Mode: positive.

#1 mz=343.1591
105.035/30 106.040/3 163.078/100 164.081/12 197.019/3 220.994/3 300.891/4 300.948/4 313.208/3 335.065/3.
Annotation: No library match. Candidate ion formulas, none certain: C18H23N4OS+ (score 0.39, explains 53%). RT 2.5 min.

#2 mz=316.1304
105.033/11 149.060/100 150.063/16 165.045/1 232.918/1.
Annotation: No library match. Candidate ion formulas, none certain: C16H18N3O4+ (score 0.11, explains 95%). RT 2.6 min.

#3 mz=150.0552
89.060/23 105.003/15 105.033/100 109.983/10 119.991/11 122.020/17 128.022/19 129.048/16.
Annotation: Tentative composition C8H8NO2+. RT 3.6 min.

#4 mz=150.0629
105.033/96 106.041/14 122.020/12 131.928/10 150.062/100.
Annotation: Ion formula C9H9O2+; adduct and structure open. The selected precursor is its M+1 isotope peak. RT 4.7 min.

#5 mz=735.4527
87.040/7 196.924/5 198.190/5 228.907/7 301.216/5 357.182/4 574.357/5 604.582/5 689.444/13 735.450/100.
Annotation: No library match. No formula scored well. Precursor loses CH2O2 to 689.444. RT 6.4 min.

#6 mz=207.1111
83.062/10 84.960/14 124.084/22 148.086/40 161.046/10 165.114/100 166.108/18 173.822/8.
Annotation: Tentative composition C11H15N2O2+. RT 6.7 min.

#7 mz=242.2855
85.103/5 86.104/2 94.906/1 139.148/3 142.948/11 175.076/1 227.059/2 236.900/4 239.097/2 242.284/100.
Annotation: Tentative composition C16H36N+. A better scan would help confirm this. RT 6.9 min.

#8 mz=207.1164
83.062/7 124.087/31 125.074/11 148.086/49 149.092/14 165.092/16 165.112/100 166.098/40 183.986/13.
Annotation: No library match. No formula scored well. RT 7.5 min.

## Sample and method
Instrument: maXis
Sample metadata: run type: blank
Data set: Danone fermentation study
